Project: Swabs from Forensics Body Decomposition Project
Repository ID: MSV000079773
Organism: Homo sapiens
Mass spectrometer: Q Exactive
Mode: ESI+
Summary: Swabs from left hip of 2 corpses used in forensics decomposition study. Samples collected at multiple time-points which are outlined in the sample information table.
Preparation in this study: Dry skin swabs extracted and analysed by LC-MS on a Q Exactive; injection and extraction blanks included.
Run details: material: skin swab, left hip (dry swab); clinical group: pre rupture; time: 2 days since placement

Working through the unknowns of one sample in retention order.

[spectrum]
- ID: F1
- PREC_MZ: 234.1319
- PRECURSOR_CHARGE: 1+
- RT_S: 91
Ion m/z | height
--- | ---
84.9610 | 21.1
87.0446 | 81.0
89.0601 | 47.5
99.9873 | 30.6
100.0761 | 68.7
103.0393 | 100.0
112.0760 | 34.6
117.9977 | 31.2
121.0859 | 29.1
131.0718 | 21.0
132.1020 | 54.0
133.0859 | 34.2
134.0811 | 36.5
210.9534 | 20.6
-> Low-mass fragments fit 134.0811 C5H12NO3+, 121.0859 C5H13O3+.

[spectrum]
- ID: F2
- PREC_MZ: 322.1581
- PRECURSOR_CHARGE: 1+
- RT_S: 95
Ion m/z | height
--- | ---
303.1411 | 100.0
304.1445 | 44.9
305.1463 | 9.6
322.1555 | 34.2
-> Ion formula probably C19H20N3O2+.

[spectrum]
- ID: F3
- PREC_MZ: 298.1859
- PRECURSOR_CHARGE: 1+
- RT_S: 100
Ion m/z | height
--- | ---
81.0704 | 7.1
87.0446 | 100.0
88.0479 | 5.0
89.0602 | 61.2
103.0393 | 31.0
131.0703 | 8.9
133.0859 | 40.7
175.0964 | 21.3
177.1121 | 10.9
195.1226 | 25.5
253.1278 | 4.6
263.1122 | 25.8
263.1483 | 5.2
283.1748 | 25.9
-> Fragments: 195.1226 C8H19O5+, 131.0703 C6H11O3+, 103.0393 C4H7O3+, 89.0602 C4H9O2+, 87.0446 C4H7O2+, 81.0704 C6H9+. Likely formula C12H24O7 ([M+NH4]+, ion C12H28NO7+). Confidence 0.76.

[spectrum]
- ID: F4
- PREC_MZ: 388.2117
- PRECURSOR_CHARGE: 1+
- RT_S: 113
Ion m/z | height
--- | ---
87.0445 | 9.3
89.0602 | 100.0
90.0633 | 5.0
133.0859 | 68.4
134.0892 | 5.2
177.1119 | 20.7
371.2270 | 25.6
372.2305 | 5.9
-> Ion formula probably C22H30NO5+. Confidence 0.64.

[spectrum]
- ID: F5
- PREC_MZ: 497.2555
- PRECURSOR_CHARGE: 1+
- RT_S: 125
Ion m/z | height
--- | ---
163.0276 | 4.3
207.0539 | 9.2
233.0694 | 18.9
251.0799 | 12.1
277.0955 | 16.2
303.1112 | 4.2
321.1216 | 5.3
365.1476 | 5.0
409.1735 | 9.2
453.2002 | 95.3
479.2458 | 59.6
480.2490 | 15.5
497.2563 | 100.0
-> Precursor loses H2O to 479.2458. The ion is C20H42NaO12+. Another ion of the same compound would help confirm this.

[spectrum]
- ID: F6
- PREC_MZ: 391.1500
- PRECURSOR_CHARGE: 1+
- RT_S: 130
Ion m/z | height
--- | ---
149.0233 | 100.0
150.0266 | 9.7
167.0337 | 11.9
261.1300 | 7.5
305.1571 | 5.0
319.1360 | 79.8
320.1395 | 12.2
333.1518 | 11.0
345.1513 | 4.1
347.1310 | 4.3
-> Tentative formulas, best first: C15H29NaO8P+ (81% of fragment height).

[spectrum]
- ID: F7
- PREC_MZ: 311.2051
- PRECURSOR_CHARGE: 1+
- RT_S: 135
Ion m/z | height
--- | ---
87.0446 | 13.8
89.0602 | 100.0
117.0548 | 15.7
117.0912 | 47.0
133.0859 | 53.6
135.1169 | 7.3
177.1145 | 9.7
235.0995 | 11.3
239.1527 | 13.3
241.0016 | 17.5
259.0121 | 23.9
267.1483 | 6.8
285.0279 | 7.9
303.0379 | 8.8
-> Peaks explained: 117.0912 C6H13O2+, 117.0548 C5H9O3+, 89.0602 C4H9O2+. Ion formula probably C14H31O7+. Confidence 0.57.
Candidates for C14H30O7 [M+H]+, with the chance of each: 0.20 OCCOCCOCCCCOCCOCCOCCO; 0.10 CCOCCOCCOCCOCCOCCOCCO; 0.09 OCCOCCOCCCOCCCOCCOCCO; 0.61 not listed

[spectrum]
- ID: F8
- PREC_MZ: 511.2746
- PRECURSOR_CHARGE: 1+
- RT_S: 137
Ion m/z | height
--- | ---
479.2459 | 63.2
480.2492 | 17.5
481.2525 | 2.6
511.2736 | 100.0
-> Likely formula C21H44O12 ([M+Na]+, ion C21H44NaO12+). Another ion of the same compound would help confirm this. Confidence 0.75.

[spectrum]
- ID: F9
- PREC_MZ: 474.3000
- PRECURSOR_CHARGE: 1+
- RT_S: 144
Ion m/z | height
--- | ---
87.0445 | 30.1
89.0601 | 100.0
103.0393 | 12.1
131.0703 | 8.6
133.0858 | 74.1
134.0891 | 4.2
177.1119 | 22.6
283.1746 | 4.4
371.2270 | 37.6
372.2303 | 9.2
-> Low-mass fragments fit 103.0393 C4H7O3+, 89.0601 C4H9O2+, 87.0445 C4H7O2+. Often a marker: 89.0601 (polyethylene glycol unit); isomers are possible.

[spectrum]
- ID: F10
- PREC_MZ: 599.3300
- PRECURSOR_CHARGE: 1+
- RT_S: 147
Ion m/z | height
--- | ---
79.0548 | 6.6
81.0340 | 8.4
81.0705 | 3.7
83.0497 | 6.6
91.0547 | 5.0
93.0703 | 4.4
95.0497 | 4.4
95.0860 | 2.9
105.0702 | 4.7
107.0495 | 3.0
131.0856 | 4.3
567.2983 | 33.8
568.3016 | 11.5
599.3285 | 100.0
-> Low-mass fragments fit 131.0856 C10H11+, 105.0702 C8H9+, 95.0860 C7H11+, 93.0703 C7H9+, 91.0547 C7H7+, 83.0497 C5H7O+, 81.0705 C6H9+, 79.0548 C6H7+.

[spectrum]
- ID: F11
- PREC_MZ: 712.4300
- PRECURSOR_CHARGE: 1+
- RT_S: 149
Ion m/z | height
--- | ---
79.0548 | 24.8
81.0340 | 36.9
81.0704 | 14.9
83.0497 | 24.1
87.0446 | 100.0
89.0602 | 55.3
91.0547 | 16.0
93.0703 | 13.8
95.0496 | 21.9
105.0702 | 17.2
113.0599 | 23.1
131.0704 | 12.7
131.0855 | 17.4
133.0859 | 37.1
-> Low-mass fragments fit 131.0855 C10H11+, 105.0702 C8H9+, 93.0703 C7H9+, 91.0547 C7H7+, 89.0602 C4H9O2+, 87.0446 C4H7O2+, 81.0704 C6H9+, 79.0548 C6H7+. Often a marker: 91.0547 (benzyl or tropylium), 89.0602 (polyethylene glycol unit); isomers are possible. Tentative formulas, best first: C37H62NO12+ (97% of fragment height).

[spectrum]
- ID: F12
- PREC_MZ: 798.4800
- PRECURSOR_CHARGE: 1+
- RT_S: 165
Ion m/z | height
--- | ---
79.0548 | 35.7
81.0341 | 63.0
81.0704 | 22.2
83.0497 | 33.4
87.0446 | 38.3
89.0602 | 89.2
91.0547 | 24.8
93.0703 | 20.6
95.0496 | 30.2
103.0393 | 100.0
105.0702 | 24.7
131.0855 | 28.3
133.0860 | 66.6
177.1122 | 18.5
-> Low-mass fragments fit 131.0855 C10H11+, 105.0702 C8H9+, 103.0393 C4H7O3+, 91.0547 C7H7+, 89.0602 C4H9O2+, 87.0446 C4H7O2+, 81.0341 C5H5O+, 79.0548 C6H7+. Often a marker: 91.0547 (benzyl or tropylium), 89.0602 (polyethylene glycol unit); isomers are possible.

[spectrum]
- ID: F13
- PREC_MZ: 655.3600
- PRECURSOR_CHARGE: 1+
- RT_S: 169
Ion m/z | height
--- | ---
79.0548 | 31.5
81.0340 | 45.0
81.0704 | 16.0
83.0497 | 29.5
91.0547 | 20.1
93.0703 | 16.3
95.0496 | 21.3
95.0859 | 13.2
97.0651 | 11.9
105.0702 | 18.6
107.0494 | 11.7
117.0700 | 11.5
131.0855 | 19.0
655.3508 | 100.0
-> Low-mass fragments fit 131.0855 C10H11+, 117.0700 C9H9+, 105.0702 C8H9+, 95.0859 C7H11+, 93.0703 C7H9+, 91.0547 C7H7+, 81.0704 C6H9+, 79.0548 C6H7+. Often a marker: 91.0547 (benzyl or tropylium); isomers are possible.

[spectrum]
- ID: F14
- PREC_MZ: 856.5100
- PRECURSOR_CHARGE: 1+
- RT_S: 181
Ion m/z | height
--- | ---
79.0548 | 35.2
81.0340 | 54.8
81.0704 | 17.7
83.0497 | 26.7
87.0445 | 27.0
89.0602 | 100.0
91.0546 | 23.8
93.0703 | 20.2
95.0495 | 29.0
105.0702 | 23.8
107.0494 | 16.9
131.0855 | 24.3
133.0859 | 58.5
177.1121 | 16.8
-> Low-mass fragments fit 131.0855 C10H11+, 105.0702 C8H9+, 93.0703 C7H9+, 91.0546 C7H7+, 89.0602 C4H9O2+, 87.0445 C4H7O2+, 81.0704 C6H9+, 79.0548 C6H7+. Often a marker: 91.0546 (benzyl or tropylium), 89.0602 (polyethylene glycol unit); isomers are possible.

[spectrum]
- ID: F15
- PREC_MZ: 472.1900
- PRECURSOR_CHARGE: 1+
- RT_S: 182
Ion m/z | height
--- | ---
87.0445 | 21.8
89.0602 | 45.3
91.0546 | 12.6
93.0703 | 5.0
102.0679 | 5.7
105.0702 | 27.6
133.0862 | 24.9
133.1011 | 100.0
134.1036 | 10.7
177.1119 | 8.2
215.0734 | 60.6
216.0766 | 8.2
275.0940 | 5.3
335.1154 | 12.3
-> Low-mass fragments fit 105.0702 C8H9+, 91.0546 C7H7+, 89.0602 C4H9O2+, 87.0445 C4H7O2+. Often a marker: 89.0602 (polyethylene glycol unit); isomers are possible.
